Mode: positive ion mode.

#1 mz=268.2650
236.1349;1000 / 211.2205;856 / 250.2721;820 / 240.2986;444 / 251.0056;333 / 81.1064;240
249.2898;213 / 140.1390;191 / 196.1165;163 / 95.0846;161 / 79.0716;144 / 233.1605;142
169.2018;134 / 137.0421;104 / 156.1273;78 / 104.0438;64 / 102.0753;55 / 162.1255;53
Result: Best ion formula, uncertain: C17H34NO+. A better scan would help confirm this. Some main peaks are unassigned, so the spectrum may be mixed. Elutes at 6.6 min.

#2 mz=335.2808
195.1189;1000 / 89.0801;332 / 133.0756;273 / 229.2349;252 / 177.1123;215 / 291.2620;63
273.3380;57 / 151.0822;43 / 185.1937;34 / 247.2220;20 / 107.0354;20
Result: The ion is C18H39O5+. A better scan would help confirm this. Some main peaks are unassigned, so the spectrum may be mixed. Elutes at 6.5 min.

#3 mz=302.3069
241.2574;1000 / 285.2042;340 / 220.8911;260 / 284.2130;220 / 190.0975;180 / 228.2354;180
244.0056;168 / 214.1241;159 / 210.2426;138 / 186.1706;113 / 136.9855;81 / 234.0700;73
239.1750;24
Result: The ion is C18H40NO2+. Some main peaks are unassigned, so the spectrum may be mixed. Elutes at 6.6 min.

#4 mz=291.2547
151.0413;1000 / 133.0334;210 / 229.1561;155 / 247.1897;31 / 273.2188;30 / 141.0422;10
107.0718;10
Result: Best ion formula, uncertain: C16H35O4+. A better scan would help confirm this. Some main peaks are unassigned, so the spectrum may be mixed. Elutes at 6.7 min.

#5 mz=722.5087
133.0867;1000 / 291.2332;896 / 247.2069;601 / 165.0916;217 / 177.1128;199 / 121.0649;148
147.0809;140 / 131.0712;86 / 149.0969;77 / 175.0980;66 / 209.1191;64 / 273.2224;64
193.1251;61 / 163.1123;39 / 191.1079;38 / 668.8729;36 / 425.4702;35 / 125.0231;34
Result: [M+NH4]+ of C37H68O12; a weak lead is CCCCCCCCCc1ccc(OCCOCCOCCOCCOCCOCCOCCOCCOCCOCCOCCO)cc1 or something close to it. (p = 0.53). Elutes at 6.4 min.
Candidates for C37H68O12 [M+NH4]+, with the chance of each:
  CCCCCCCCCc1ccc(OCCOCCOCCOCCOCCOCCOCCOCCOCCOCCOCCO)cc1: 0.39
  CCCCCCC(C)(C)c1ccc(OCCOCCOCCOCCOCCOCCOCCOCCOCCOCCOCCO)cc1: 0.05
  CCC(C)CCC(CC)c1ccc(OCCOCCOCCOCCOCCOCCOCCOCCOCCOCCOCCO)cc1: 0.05
  CCCCCC(C)(CC)c1ccc(OCCOCCOCCOCCOCCOCCOCCOCCOCCOCCOCCO)cc1: 0.04
  none of these: 0.47
Fragment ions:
  121.0649 C8H9O+
  131.0712 C6H11O3+
  133.0867 C6H13O3+
  147.0809 C10H11O+
  149.0969 C10H13O+
  165.0916 C10H13O2+
  175.0980 C8H15O4+
  177.1128 C8H17O4+
  209.1191 C12H17O3+
  247.2069 C17H27O+
  273.2224 C19H29O+
  291.2332 C19H31O2+

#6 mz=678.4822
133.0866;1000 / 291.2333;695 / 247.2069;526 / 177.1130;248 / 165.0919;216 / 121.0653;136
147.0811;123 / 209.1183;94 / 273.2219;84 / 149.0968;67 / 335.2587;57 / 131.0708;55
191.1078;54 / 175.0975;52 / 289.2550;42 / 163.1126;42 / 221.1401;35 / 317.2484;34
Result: [M+NH4]+ of C35H64O11; a weak lead is CCCCCCCCCc1ccc(OCCOCCOCCOCCOCCOCCOCCOCCOCCOCCO)cc1 or something close to it. (p = 0.53). Elutes at 6.6 min.
Candidates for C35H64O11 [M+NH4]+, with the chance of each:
  CCCCCCCCCc1ccc(OCCOCCOCCOCCOCCOCCOCCOCCOCCOCCO)cc1: 0.34
  CC(C)CC(C)CC(C)c1ccc(OCCOCCOCCOCCOCCOCCOCCOCCOCCOCCO)cc1: 0.06
  CCC(C)CCC(CC)c1ccc(OCCOCCOCCOCCOCCOCCOCCOCCOCCOCCO)cc1: 0.06
  CCCCCCC(C)(C)c1ccc(OCCOCCOCCOCCOCCOCCOCCOCCOCCOCCO)cc1: 0.04
  CC(C)CCCCCCc1ccc(OCCOCCOCCOCCOCCOCCOCCOCCOCCOCCO)cc1: 0.03
  none of these: 0.47
Fragment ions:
  121.0653 C8H9O+
  131.0708 C6H11O3+
  133.0866 C6H13O3+
  147.0811 C10H11O+
  149.0968 C10H13O+
  163.1126 C11H15O+
  165.0919 C10H13O2+
  175.0975 C8H15O4+
  177.1130 C8H17O4+
  191.1078 C12H15O2+
  209.1183 C12H17O3+
  247.2069 C17H27O+
  273.2219 C19H29O+
  289.2550 C20H33O+
  291.2333 C19H31O2+

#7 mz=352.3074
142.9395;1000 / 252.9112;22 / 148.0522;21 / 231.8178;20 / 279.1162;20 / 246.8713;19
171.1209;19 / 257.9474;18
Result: The ion is C18H42NO5+. Another ion of the same compound would help confirm this. Some main peaks are unassigned, so the spectrum may be mixed. Elutes at 6.5 min.

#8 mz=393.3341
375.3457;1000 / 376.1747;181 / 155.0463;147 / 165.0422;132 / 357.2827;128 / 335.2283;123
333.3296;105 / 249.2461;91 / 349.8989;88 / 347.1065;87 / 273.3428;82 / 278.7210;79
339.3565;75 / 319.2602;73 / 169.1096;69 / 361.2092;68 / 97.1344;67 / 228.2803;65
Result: Small ions: 169.1096 C7H13N4O+, 155.0463 C6H7N2O3+. No confident formula. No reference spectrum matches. Elutes at 6.5 min.

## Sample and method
Source: Homo sapiens
Acquired on: LTQ Orbitrap Velos
This injection: time: 48 h; material: cells; strain: HEK293T; treatment: viral protein orf10 plasmid
Title: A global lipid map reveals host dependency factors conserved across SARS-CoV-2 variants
